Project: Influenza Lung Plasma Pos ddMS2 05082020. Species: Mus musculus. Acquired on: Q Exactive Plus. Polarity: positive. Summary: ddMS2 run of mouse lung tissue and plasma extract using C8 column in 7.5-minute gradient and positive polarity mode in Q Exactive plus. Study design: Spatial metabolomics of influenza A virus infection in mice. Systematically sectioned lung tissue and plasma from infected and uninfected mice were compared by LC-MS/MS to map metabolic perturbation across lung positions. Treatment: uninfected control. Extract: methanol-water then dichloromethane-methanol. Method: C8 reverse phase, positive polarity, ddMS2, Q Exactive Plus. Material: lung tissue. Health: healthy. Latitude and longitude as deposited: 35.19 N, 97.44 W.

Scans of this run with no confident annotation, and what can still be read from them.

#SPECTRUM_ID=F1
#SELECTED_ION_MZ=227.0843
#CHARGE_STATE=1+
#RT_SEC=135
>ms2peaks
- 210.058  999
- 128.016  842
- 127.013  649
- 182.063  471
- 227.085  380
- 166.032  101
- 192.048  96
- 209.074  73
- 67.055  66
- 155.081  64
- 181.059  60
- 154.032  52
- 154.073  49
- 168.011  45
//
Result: Probably not a sample metabolite as such: iron adduct ion, FeC9H19N2O+. (p = 0.84)

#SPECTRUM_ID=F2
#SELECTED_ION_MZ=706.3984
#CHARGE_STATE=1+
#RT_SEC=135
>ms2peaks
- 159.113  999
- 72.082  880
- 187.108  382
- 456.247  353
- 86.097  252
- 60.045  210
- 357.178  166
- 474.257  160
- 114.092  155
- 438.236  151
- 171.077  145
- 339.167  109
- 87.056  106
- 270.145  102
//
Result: Ion C30H56N7O12+, likely [M+H]+ of C30H55N7O12; structure open. (p = 0.75).
Fragment ions: m/z 339.167 C14H27O9+; m/z 187.108 C8H15N2O3+; m/z 171.077 C7H11N2O3+; m/z 159.113 C7H15N2O2+; m/z 114.092 C6H12NO+; m/z 87.056 C3H7N2O+; m/z 86.097 C5H12N+; m/z 72.082 C4H10N+; m/z 60.045 C2H6NO+
Ranked candidates for C30H55N7O12 [M+H]+: CC(C)CC(NC(=O)C(NC(=O)C(CO)NC(=O)C(NC(=O)C(NC(=O)C(N)CO)C(C)C)C(C)O)C(C)C)C(=O)NC(C(=O)O)C(C)O (in silico) 0.17; other 0.83

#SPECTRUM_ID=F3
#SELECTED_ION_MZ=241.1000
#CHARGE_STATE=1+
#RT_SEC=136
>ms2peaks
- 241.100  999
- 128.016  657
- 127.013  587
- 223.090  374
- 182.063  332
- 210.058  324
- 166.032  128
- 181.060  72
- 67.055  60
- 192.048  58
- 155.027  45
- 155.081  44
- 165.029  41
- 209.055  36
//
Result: Probably not a sample metabolite as such: iron adduct ion, FeC10H21N2O+. (p = 0.90)

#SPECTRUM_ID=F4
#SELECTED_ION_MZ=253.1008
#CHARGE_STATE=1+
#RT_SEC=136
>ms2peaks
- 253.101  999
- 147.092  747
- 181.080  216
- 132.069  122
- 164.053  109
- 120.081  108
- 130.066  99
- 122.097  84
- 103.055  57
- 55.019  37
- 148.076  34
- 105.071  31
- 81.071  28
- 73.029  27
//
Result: Ion C12H17N2O2S+, likely [M+H]+ of C12H16N2O2S; structure open. Class: Benzene and substituted derivatives. (p = 0.89).
Fragment ions: m/z 253.101 C12H17N2O2S+ precursor; m/z 181.080 C9H13N2S+ (C3H4O2 lost); m/z 164.053 C9H10NS+ (C3H7NO2 lost); m/z 148.076 C9H10NO+ (C3H7NOS lost); m/z 147.092 C9H11N2+ (C3H6O2S lost); m/z 132.069 C8H8N2+•; m/z 130.066 C9H8N+ (C3H9NO2S lost); m/z 122.097 C8H12N+ (C4H5NO2S lost); m/z 120.081 C8H10N+ (C4H7NO2S lost); m/z 105.071 C8H9+ (C4H8N2O2S lost); m/z 103.055 C8H7+ (C4H10N2O2S lost); m/z 55.019 C3H3O+ (C9H14N2OS lost)
Ranked candidates for C12H16N2O2S [M+H]+: Cc1cccc(C)c1N=C(N)SCCC(=O)O (in silico) 0.17; other 0.83

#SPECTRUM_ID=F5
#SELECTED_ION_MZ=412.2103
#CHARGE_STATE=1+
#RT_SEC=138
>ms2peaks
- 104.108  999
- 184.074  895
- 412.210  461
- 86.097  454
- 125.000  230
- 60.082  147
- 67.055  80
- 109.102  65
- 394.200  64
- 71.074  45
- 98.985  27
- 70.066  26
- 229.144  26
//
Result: Tentatively the lipid LPC 9:1;O (C17H34NO8P, [M+H]+). (p = 0.76).
Fragment ions: m/z 412.210 C17H35NO8P+ precursor; m/z 394.200 C17H33NO7P+ (H2O lost); m/z 184.074 C5H15NO4P+; m/z 125.000 C2H6O4P+; m/z 109.102 C8H13+; m/z 104.108 C5H14NO+; m/z 86.097 C5H12N+; m/z 67.055 C5H7+; m/z 60.082 C3H10N+

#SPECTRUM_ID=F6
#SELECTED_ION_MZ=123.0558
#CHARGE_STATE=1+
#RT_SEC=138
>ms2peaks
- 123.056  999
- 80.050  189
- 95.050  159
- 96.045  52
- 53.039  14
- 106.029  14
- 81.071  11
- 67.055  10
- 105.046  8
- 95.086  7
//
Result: [M+H]+ of C6H6N2O; a weak lead is Nicotinamide, NC(=O)c1cccnc1 or something close to it. Class: Pyridines and derivatives. (p = 0.67).
Fragment ions: m/z 123.056 C6H7N2O+ precursor; m/z 106.029 C6H4NO+ (NH3 lost); m/z 105.046 C6H5N2+ (H2O lost); m/z 96.045 C5H6NO+ (HCN lost); m/z 80.050 C5H6N+ (HNCO lost); m/z 67.055 C5H7+ (CN2O lost); m/z 53.039 C4H5+ (C2H2N2O lost)
Ranked candidates for C6H6N2O [M+H]+: Nicotinamide, NC(=O)c1cccnc1 0.48; other 0.52

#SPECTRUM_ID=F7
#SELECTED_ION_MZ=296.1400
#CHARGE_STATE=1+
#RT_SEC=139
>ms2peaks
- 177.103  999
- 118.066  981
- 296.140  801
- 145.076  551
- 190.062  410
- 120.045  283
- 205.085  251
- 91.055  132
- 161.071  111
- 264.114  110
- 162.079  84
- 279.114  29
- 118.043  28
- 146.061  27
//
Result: Formula candidates: C17H18N3O2+ (93% of fragment height). Top candidate: [M+H]+ of C17H17N3O2. Assuming C17H18N3O2+: fragments: 190.062 C9H8N3O2+, 177.103 C10H13N2O+, 161.071 C9H9N2O+, 145.076 C9H9N2+, 120.045 C7H6NO+, 118.066 C8H8N+, 91.055 C7H7+.

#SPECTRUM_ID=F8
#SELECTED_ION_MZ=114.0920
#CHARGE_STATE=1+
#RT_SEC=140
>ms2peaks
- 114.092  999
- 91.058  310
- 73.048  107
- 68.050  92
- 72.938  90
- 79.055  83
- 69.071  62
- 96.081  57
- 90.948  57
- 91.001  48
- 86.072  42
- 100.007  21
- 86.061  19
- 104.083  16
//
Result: Ion C6H12NO+, likely [M+H]+ of C6H11NO; structure open.

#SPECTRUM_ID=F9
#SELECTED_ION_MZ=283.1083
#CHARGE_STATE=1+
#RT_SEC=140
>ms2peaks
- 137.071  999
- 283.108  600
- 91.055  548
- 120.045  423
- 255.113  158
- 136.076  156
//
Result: Best ion formula, uncertain: C16H15N2O3+. (p = 0.73).
Fragment ions: m/z 283.108 C16H15N2O3+ precursor; m/z 255.113 C15H15N2O2+ (CO lost); m/z 137.071 C7H9N2O+ (C9H6O2 lost); m/z 136.076 C8H10NO+ (C8H5NO2 lost); m/z 120.045 C7H6NO+ (C9H9NO2 lost); m/z 91.055 C7H7+ (C9H8N2O3 lost)

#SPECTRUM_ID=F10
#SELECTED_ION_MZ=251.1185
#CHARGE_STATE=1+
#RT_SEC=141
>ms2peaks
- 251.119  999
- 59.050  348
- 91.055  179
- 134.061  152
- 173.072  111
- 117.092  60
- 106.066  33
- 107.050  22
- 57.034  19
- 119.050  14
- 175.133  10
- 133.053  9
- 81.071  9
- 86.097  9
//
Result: Ion C16H15N2O+, likely [M+H]+ of C16H14N2O; structure open. Class: Azoles. (p = 0.85).
Fragment ions: m/z 251.119 C16H15N2O+ precursor; m/z 173.072 C10H9N2O+ (C6H6 lost); m/z 134.061 C8H8NO+ (C8H7N lost); m/z 119.050 C8H7O+ (C8H8N2 lost); m/z 107.050 C7H7O+ (C9H8N2 lost); m/z 106.066 C7H8N+ (C9H7NO lost); m/z 91.055 C7H7+ (C9H8N2O lost); m/z 59.050 C3H7O+ (C13H8N2 lost); m/z 57.034 C3H5O+ (C13H10N2 lost)
Ranked candidates for C16H14N2O [M+H]+: 4-(2-benzyl-1H-imidazol-5-yl)phenol, Oc1ccc(-c2cnc(Cc3ccccc3)[nH]2)cc1 0.18; 3-(2-benzyl-1H-imidazol-5-yl)phenol, Oc1cccc(-c2cnc(Cc3ccccc3)[nH]2)c1 0.08; Oc1ccccc1-c1cnc(Cc2ccccc2)[nH]1 (in silico) 0.04; other 0.70

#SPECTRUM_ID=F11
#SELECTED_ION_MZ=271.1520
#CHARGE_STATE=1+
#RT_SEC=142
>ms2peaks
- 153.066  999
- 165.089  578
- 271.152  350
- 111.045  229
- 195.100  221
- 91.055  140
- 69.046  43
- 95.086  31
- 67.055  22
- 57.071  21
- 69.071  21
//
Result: Low-mass fragments fit 91.055 C7H7+.

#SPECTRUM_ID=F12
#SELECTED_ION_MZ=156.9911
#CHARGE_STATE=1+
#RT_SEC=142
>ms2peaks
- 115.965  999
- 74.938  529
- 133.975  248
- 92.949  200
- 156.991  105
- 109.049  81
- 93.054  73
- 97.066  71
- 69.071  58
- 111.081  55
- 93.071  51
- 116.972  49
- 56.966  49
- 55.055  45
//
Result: Likely inorganic or metal-containing ion. (p = 0.80)

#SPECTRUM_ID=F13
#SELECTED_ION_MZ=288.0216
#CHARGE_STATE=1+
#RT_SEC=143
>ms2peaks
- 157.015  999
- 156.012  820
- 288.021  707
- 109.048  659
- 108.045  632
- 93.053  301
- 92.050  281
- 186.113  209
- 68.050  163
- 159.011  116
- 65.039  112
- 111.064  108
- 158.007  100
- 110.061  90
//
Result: Best ion formula, uncertain: C10H11ClN3O3S+. A better scan would help confirm this. (p = 0.66).
Fragment ions: m/z 288.021 C10H11ClN3O3S+ precursor; m/z 159.011 C4H5N3O2S+•; m/z 156.012 C6H6NO2S+ (C4H5ClN2O lost); m/z 110.061 C6H8NO+ (C4H3ClN2O2S lost); m/z 108.045 C6H6NO+ (C4H5ClN2O2S lost); m/z 92.050 C6H6N+ (C4H5ClN2O3S lost); m/z 68.050 C4H6N+; m/z 65.039 C5H5+
Ranked candidates for C10H10ClN3O3S [M+H]+: Cc1onc(NS(=O)(=O)c2ccc(N)cc2)c1Cl 0.45; other 0.55

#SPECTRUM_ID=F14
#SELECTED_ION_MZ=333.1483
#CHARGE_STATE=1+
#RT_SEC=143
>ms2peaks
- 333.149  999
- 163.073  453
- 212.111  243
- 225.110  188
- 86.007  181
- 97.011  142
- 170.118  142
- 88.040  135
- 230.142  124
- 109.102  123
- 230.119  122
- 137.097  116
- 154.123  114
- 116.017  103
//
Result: Ion C14H25N2O5S+, likely [M+H]+ of C14H24N2O5S; structure open. Class: Carboxylic acids and derivatives. A better scan would help confirm this. (p = 0.82).
Fragment ions: m/z 333.149 C14H25N2O5S+ precursor; m/z 230.142 C14H18N2O+•; m/z 230.119 C14H16NO2+ (H9NO3S lost); m/z 212.111 C11H18NOS+ (C3H7NO4 lost); m/z 170.118 C9H16NO2+ (C5H9NO3S lost); m/z 163.073 C5H11N2O4+ (C9H14OS lost); m/z 154.123 C9H16NO+ (C5H9NO4S lost); m/z 137.097 C9H13O+ (C5H12N2O4S lost); m/z 116.017 C4H6NOS+; m/z 109.102 C8H13+; m/z 97.011 C5H5S+; m/z 88.040 C3H6NO2+; m/z 86.007 C3H4NS+
Ranked candidates for C14H24N2O5S [M+H]+: O=C(O)CCCCCCCC1NC(C(=O)NCC(=O)O)CS1 (in silico) 0.13; other 0.87

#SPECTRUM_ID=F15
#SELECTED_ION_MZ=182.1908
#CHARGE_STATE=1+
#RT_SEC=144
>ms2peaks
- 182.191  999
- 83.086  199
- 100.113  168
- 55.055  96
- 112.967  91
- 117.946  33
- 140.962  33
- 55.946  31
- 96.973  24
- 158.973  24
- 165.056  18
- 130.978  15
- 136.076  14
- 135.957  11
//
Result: Ion formula C12H24N+; adduct and structure open. Class: Organonitrogen compounds. A better scan would help confirm this. (p = 0.97).
Fragment ions: m/z 182.191 C12H24N+ precursor; m/z 100.113 C6H14N+ (C6H10 lost); m/z 83.086 C6H11+ (C6H13N lost); m/z 55.055 C4H7+ (C8H17N lost)
